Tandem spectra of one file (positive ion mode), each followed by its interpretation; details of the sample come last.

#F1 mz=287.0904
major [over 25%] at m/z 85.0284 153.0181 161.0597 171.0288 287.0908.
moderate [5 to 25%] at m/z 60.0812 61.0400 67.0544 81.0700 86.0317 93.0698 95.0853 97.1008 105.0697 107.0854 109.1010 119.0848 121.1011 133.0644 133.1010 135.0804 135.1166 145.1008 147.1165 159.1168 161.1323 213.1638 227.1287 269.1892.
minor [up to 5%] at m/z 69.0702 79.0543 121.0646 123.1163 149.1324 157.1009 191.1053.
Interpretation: [M+H]+ of C16H14O5; a weak lead is isosakuranetin, COc1ccc(C2CC(=O)c3c(O)cc(O)cc3O2)cc1 or something close to it. (p = 0.57). tR 4.0 min.
Structure candidates for C16H14O5 [M+H]+, most likely first: isosakuranetin, COc1ccc(C2CC(=O)c3c(O)cc(O)cc3O2)cc1: 0.35 | none of these: 0.65
Assigned peaks: 287.0908 precursor | 171.0288 C7H7O5+ | 161.0597 C10H9O2+ | 153.0181 C7H5O4+ | 135.0804 C9H11O+ | 133.0644 C9H9O+ | 119.0848 C9H11+ | 107.0854 C8H11+ | 105.0697 C8H9+ | 93.0698 C7H9+ | 85.0284 C4H5O2+ | 81.0700 C6H9+ | 67.0544 C5H7+

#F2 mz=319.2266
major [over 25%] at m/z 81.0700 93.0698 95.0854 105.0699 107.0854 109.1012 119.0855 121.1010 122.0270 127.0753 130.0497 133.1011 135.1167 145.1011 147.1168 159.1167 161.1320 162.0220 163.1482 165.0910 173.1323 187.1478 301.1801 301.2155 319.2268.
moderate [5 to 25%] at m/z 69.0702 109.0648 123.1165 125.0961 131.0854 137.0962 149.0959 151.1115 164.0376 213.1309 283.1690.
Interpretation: C20H31O3+; most likely C20H30O3 as [M+H]+. No structure assigned. (p = 0.74). tR 4.1 min.
Structure candidates for C20H30O3 [M+H]+, most likely first: Steviol, C=C1CC23CCC4C(C)(C(=O)O)CCCC4(C)C2CCC1(O)C3: 0.13 | none of these: 0.87
Assigned peaks: 319.2268 precursor | 301.2155 C20H29O2+ (H2O lost) | 187.1478 C14H19+ | 173.1323 C13H17+ | 165.0910 C10H13O2+ | 163.1482 C12H19+ | 161.1320 C12H17+ | 159.1167 C12H15+ | 151.1115 C10H15O+ | 149.0959 C10H13O+ | 147.1168 C11H15+ | 145.1011 C11H13+ | 137.0962 C9H13O+ | 135.1167 C10H15+ | 133.1011 C10H13+ | 131.0854 C10H11+ | 127.0753 C7H11O2+ | 125.0961 C8H13O+ | 123.1165 C9H15+ | 121.1010 C9H13+ | 119.0855 C9H11+ | 109.1012 C8H13+ | 109.0648 C7H9O+ | 107.0854 C8H11+ | 105.0699 C8H9+ | 95.0854 C7H11+ | 93.0698 C7H9+ | 81.0700 C6H9+ | 69.0702 C5H9+

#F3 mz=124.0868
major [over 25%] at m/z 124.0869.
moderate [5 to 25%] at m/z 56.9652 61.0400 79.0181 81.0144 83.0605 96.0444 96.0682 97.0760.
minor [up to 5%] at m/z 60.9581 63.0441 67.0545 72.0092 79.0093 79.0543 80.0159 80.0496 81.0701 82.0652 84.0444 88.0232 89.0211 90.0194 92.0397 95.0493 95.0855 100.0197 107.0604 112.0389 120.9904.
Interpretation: The ion is C6H10N3+. tR 4.2 min.

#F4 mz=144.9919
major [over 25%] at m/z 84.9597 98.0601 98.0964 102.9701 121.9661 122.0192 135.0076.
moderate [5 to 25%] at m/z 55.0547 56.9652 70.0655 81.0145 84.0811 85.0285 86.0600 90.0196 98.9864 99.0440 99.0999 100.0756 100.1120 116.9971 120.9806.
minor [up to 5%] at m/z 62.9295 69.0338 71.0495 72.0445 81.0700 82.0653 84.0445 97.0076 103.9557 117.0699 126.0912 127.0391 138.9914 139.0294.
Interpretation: Losses from the precursor: CO to 116.9971. Formula: undetermined. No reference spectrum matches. tR 4.1 min.

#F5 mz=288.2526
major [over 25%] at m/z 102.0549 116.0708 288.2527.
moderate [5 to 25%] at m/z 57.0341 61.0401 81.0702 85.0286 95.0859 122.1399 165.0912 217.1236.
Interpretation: Ion formula probably C16H34NO3+. (p = 0.58). tR 5.1 min.
Structure candidates for C16H33NO3 [M+H]+, most likely first: 2-(dodecylamino)-3-hydroxybutanoic acid, CCCCCCCCCCCCNC(C(=O)O)C(C)O: 0.45 | none of these: 0.55
Assigned peaks: 288.2527 precursor | 116.0708 C5H10NO2+ | 102.0549 C4H8NO2+ | 95.0859 C7H11+ | 85.0286 C4H5O2+ | 81.0702 C6H9+ | 57.0341 C3H5O+

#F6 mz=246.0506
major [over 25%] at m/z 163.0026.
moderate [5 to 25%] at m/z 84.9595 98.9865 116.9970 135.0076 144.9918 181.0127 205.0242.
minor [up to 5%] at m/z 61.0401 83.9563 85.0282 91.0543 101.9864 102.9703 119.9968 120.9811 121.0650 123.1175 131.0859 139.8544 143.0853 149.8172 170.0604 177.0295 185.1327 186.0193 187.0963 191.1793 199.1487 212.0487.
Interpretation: Formula candidates: C11H8N3O4+ 0.19. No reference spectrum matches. tR 4.7 min.

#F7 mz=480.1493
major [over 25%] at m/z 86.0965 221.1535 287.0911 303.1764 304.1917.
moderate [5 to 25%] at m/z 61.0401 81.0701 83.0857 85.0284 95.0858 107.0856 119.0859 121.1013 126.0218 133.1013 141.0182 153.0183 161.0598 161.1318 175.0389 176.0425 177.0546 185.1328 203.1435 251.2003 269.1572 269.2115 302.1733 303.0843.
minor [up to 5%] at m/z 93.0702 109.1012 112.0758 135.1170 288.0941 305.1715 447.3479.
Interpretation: Ion formula probably C22H26NO11+. (p = 0.88). tR 4.0 min.
Assigned peaks: 287.0911 C16H15O5+ | 221.1535 C14H21O2+ | 203.1435 C14H19O+ | 185.1328 C14H17+ | 177.0546 C10H9O3+ | 175.0389 C10H7O3+ | 161.1318 C12H17+ | 161.0598 C10H9O2+ | 153.0183 C7H5O4+ | 141.0182 C6H5O4+ | 135.1170 C10H15+ | 133.1013 C10H13+ | 121.1013 C9H13+ | 119.0859 C9H11+ | 109.1012 C8H13+ | 107.0856 C8H11+ | 95.0858 C7H11+ | 93.0702 C7H9+ | 85.0284 C4H5O2+ | 83.0857 C6H11+ | 81.0701 C6H9+

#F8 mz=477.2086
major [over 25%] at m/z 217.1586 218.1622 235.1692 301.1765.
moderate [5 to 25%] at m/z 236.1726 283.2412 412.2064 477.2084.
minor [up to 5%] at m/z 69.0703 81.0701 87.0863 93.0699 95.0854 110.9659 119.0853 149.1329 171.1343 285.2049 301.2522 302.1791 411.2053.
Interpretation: Ion formula probably C23H34NaO9+. (p = 0.58). tR 5.0 min.
Assigned peaks: 477.2084 precursor | 301.1765 C17H26NaO3+ | 235.1692 C15H23O2+ | 217.1586 C15H21O+

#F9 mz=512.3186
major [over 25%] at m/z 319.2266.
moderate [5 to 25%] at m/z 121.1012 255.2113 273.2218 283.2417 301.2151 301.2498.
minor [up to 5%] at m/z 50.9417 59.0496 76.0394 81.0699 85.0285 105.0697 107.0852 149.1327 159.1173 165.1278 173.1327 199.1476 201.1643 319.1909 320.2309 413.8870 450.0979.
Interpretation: Ion formula probably C27H46NO8+. This scan alone may not settle the call. (p = 0.71). tR 5.0 min.
Structure candidates for C27H42O8 [M+NH4]+, most likely first: CC(=O)C1CCC2C3CCC4CC(OC5OC(C(=O)O)C(O)C(O)C5O)CCC4(C)C3CCC12C (in silico): 0.12 | none of these: 0.88
Assigned peaks: 319.2266 C20H31O3+ | 319.1909 C19H27O4+ | 301.2151 C20H29O2+ | 283.2417 C21H31+ | 273.2218 C19H29O+ | 255.2113 C19H27+ | 121.1012 C9H13+ | 85.0285 C4H5O2+ | 81.0699 C6H9+

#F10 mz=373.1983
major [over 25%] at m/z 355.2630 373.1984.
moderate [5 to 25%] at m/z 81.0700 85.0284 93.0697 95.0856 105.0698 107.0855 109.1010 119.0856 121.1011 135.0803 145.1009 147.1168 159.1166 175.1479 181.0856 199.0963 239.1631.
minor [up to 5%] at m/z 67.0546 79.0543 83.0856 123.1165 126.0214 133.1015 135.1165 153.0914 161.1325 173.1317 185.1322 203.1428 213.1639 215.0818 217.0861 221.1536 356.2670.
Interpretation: C20H30NaO5+; most likely C20H30O5 as [M+Na]+. No structure assigned. (p = 0.86). tR 4.3 min.
Assigned peaks: 373.1984 precursor | 239.1631 C14H23O3+ | 221.1536 C14H21O2+ | 217.0861 C13H13O3+ | 213.1639 C16H21+ | 203.1428 C14H19O+ | 199.0963 C10H15O4+ | 185.1322 C14H17+ | 181.0856 C10H13O3+ | 175.1479 C13H19+ | 173.1317 C13H17+ | 161.1325 C12H17+ | 159.1166 C12H15+ | 153.0914 C9H13O2+ | 147.1168 C11H15+ | 145.1009 C11H13+ | 135.1165 C10H15+ | 135.0803 C9H11O+ | 133.1015 C10H13+ | 123.1165 C9H15+ | 121.1011 C9H13+ | 119.0856 C9H11+ | 109.1010 C8H13+ | 107.0855 C8H11+ | 105.0698 C8H9+ | 95.0856 C7H11+ | 93.0697 C7H9+ | 85.0284 C4H5O2+ | 83.0856 C6H11+ | 81.0700 C6H9+ | 79.0543 C6H7+ | 67.0546 C5H7+

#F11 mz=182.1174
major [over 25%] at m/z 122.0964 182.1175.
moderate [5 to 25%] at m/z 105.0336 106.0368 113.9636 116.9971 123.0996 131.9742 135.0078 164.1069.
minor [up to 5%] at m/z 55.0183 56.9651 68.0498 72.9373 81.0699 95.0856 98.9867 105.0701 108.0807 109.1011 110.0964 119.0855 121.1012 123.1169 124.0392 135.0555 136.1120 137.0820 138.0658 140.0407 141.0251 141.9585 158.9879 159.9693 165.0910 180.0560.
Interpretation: C10H16NO2+; most likely C10H15NO2 as [M+H]+. No structure assigned. This scan alone may not settle the call. (p = 0.92). tR 4.1 min.
Structure candidates for C10H15NO2 [M+H]+, most likely first: 3-(2,4,5-trimethyl-1H-pyrrol-3-yl)propanoic acid, Cc1[nH]c(C)c(CCC(=O)O)c1C: 0.12 | 3-(3,4,5-trimethyl-1H-pyrrol-2-yl)propanoic acid, Cc1[nH]c(CCC(=O)O)c(C)c1C: 0.06 | none of these: 0.82
Assigned peaks: 182.1175 precursor | 164.1069 C10H14NO+ (H2O lost) | 122.0964 C8H12N+ (C2H4O2 lost) | 105.0336 C7H5O+ (C3H11NO lost) | 95.0856 C7H11+ (C3H5NO2 lost)

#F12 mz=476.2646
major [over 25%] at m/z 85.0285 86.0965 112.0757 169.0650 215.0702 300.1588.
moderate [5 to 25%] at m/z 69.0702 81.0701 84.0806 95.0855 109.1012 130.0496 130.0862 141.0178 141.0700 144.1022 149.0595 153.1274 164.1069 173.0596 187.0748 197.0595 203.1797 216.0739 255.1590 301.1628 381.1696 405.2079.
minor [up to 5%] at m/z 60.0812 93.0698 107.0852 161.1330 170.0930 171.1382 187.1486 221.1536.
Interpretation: Formula candidates: C26H38NO7+ 0.63. Under C26H38NO7+: fragment formulas: 381.1696 C23H25O5+, 300.1588 C18H22NO3+, 255.1590 C14H23O4+, 221.1536 C14H21O2+, 215.0702 C13H11O3+, 203.1797 C15H23+, 197.0595 C13H9O2+, 187.0748 C12H11O2+, 173.0596 C11H9O2+, 169.0650 C12H9O+, 164.1069 C10H14NO+, 153.1274 C10H17O+, 149.0595 C9H9O2+, 141.0700 C11H9+, 141.0178 C6H5O4+, 109.1012 C8H13+, 95.0855 C7H11+, 85.0285 C4H5O2+, 81.0701 C6H9+, 69.0702 C5H9+. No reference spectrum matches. tR 4.1 min.

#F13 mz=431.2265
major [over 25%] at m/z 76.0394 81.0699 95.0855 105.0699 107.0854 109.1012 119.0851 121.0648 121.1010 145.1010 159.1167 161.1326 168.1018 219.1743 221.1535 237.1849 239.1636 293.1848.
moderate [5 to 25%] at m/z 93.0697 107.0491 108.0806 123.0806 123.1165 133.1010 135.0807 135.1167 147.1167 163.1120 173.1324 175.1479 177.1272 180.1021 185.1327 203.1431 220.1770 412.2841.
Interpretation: The ion is C21H35O9+. (p = 0.93). tR 4.0 min.
Assigned peaks: 239.1636 C14H23O3+ | 237.1849 C15H25O2+ | 221.1535 C14H21O2+ | 219.1743 C15H23O+ | 203.1431 C14H19O+ | 185.1327 C14H17+ | 177.1272 C12H17O+ | 175.1479 C13H19+ | 173.1324 C13H17+ | 163.1120 C11H15O+ | 161.1326 C12H17+ | 159.1167 C12H15+ | 147.1167 C11H15+ | 145.1010 C11H13+ | 135.1167 C10H15+ | 135.0807 C9H11O+ | 133.1010 C10H13+ | 123.1165 C9H15+ | 123.0806 C8H11O+ | 121.1010 C9H13+ | 121.0648 C8H9O+ | 119.0851 C9H11+ | 109.1012 C8H13+ | 107.0854 C8H11+ | 107.0491 C7H7O+ | 105.0699 C8H9+ | 95.0855 C7H11+ | 93.0697 C7H9+ | 81.0699 C6H9+

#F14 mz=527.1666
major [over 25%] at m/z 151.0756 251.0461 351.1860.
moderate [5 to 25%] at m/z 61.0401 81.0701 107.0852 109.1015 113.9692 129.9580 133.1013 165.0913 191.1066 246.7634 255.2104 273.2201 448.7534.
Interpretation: Small ions: 165.0913 C10H13O2+, 151.0756 C9H11O2+, 133.1013 C10H13+, 109.1015 C8H13+, 107.0852 C8H11+, 81.0701 C6H9+. Formula candidates: C27H31N2O5S2+ 0.27. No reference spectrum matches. tR 4.6 min.

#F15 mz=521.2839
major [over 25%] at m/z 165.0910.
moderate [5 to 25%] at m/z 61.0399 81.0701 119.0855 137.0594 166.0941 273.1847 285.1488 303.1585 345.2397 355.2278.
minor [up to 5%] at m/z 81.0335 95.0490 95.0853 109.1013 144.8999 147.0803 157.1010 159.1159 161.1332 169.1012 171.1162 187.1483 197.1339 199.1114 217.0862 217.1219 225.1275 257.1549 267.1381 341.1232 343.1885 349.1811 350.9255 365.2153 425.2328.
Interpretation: Small ions: 119.0855 C9H11+, 81.0701 C6H9+. Formula candidates: C27H41N2O8+ 0.12. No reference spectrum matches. tR 4.6 min.

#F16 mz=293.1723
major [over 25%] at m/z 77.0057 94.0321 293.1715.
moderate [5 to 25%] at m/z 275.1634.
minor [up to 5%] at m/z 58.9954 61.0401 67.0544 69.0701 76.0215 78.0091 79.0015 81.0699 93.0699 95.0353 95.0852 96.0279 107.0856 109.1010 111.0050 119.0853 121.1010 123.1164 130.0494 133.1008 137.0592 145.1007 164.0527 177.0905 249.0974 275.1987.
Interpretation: Ion formula probably C15H26NaO4+. Another ion of the same compound would help confirm this. Much of the strong signal is not assigned to this ion. tR 4.2 min.

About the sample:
Sample origin: Homo sapiens
Mass spectrometer: Q Exactive
Study design: Urine from children with or without type 1 diabetes and with normal weight or overweight was profiled by untargeted LC-MS/MS. The dataset served as a test set for Ion Identity Molecular Networking. Solvent blanks were included.
Method: C18 RP-UHPLC, positive mode, Q Exactive
Material: urine
Title: IIN - Seed Urine Data
MassIVE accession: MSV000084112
